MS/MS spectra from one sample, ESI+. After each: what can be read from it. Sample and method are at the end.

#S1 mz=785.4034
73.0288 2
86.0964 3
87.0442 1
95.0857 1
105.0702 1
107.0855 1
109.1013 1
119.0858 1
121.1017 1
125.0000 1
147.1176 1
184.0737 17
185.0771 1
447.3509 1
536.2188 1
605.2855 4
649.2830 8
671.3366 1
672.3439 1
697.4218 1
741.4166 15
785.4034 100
Precursor loses CO2 to 741.4166. Fragments with one fitting formula: 121.1017 C9H13+, 109.1013 C8H13+, 107.0855 C8H11+, 105.0702 C8H9+, 95.0857 C7H11+, 87.0442 C4H7O2+, 86.0964 C5H12N+, 73.0288 C3H5O2+. No formula scored well. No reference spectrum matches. RT 826 s.

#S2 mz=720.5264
71.0859 23 C5H11+
85.1014 20 C6H13+
87.0443 22 C4H7O2+
89.0599 100
91.0544 7 C7H7+
93.0702 6 C7H9+
121.0650 21 C8H9O+
131.0706 10 C6H11O3+
133.0861 73
135.0806 5 C9H11O+
147.0806 11 C10H11O+
149.0967 6 C10H13O+
163.1124 6 C11H15O+
165.0912 9 C10H13O2+
177.1126 25
209.1178 5 C12H17O3+
289.2525 19 C20H33O+
333.2792 29 C22H37O2+
377.3052 6 C24H41O3+
447.3476 9
703.5006 6 C38H71O11+ loss of NH3
720.5270 7 precursor
Ion formula probably C38H74NO11+. RT 829 s.
Possible structures for C38H70O11 [M+NH4]+ (probability): CCCCCCCCCCCCc1ccc(OCCOCCOCCOCCOCCOCCOCCOCCOCCOCCO)cc1 (in silico) (0.22); something else (0.78)

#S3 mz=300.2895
71.0860 41 C5H11+
81.0702 23 C6H9+
83.0859 16 C6H11+
85.1014 30 C6H13+
95.0858 35 C7H11+
97.1013 9 C7H13+
109.1013 18 C8H13+ loss of C10H25NO2
123.1171 6 C9H15+ loss of C9H23NO2
239.2373 6 C16H31O+ loss of C2H7NO
282.2790 35 C18H36NO+ loss of H2O
283.2631 90 C18H35O2+ loss of NH3
300.2898 100 precursor
[M+H]+ of C18H37NO2; probably Palmitoylethanolamide, CCCCCCCCCCCCCCCC(=O)NCCO or a near isomer. Likely class: Organonitrogen compounds. RT 826 s.
Possible structures for C18H37NO2 [M+H]+ (probability): Palmitoylethanolamide, CCCCCCCCCCCCCCCC(=O)NCCO (0.75); 2-aminoethyl hexadecanoate, CCCCCCCCCCCCCCCC(=O)OCCN (0.04); something else (0.21)

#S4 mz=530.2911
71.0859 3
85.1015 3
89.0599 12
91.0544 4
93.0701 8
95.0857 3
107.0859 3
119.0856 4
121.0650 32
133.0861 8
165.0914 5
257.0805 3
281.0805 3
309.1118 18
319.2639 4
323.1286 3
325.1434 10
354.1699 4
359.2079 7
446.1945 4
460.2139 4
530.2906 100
Fragments with one fitting formula: 133.0861 C6H13O3+, 121.0650 C8H9O+, 119.0856 C9H11+, 107.0859 C8H11+, 95.0857 C7H11+, 93.0701 C7H9+, 91.0544 C7H7+, 89.0599 C4H9O2+, 85.1015 C6H13+, 71.0859 C5H11+. Possible markers: 133.0861 (polyethylene glycol unit), 89.0599 (polyethylene glycol unit). No formula scored well. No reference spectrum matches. RT 822 s.

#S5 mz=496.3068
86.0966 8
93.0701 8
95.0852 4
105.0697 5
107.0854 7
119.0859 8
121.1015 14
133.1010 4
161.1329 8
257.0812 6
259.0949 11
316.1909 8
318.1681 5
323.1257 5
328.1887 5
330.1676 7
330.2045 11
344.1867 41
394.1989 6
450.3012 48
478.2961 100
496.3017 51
Precursor loses H2O to 478.2961, CH2O2 to 450.3012. Fragments with one fitting formula: 161.1329 C12H17+, 121.1015 C9H13+, 119.0859 C9H11+, 107.0854 C8H11+, 105.0697 C8H9+, 93.0701 C7H9+, 86.0966 C5H12N+. No formula scored well. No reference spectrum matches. RT 822 s.

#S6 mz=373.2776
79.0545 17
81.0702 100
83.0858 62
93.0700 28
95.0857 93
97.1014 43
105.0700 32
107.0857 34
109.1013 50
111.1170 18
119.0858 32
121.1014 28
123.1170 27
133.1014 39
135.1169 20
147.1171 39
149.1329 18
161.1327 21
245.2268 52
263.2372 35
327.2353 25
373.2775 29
Precursor loses C2H6O to 327.2353. Fragments with one fitting formula: 161.1327 C12H17+, 149.1329 C11H17+, 147.1171 C11H15+, 135.1169 C10H15+, 133.1014 C10H13+, 123.1170 C9H15+, 121.1014 C9H13+, 119.0858 C9H11+, 111.1170 C8H15+, 109.1013 C8H13+, 107.0857 C8H11+, 105.0700 C8H9+, 97.1014 C7H13+, 95.0857 C7H11+, 93.0700 C7H9+, 83.0858 C6H11+, 81.0702 C6H9+, 79.0545 C6H7+. Tentative formulas, best first: C21H41O3S+, score 0.49. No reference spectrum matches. RT 825 s.

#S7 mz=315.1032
89.0420 9
91.0578 13
94.9174 5
96.9509 3
112.9281 52 H2OPS2+
114.9616 18
116.9926 3
130.9389 11
146.9160 5
150.9805 10
153.0138 10
168.9910 100 C4H10OPS2+ loss of C8H18S
187.0014 96
202.9782 3
225.0536 17 C8H18OPS2+ from *P(=O)(SCCCC)SCCCC
259.0409 21 C8H20OPS3+ from *SP(=O)(SCCCC)SCCCC
315.1034 35 precursor
Likely Tribufos, CCCCSP(=O)(SCCCC)SCCCC (C12H27OPS3, [M+H]+). RT 825 s.
Possible structures for C12H27OPS3 [M+H]+ (probability): Tribufos, CCCCSP(=O)(SCCCC)SCCCC (0.72); something else (0.28)

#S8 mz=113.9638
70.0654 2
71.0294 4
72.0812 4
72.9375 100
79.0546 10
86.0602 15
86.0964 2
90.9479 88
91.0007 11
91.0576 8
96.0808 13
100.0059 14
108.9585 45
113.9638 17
Likely iron adduct ion: FeC2H4NO+. RT 817 s.

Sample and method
Source given for the study: Solanum lycopersicum
Mass spectrometer: Q Exactive
Sample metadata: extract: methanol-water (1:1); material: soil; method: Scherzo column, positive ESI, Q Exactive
Project: Tomato Endophyte Positive Mode
Keywords: Tomato, Endophyte
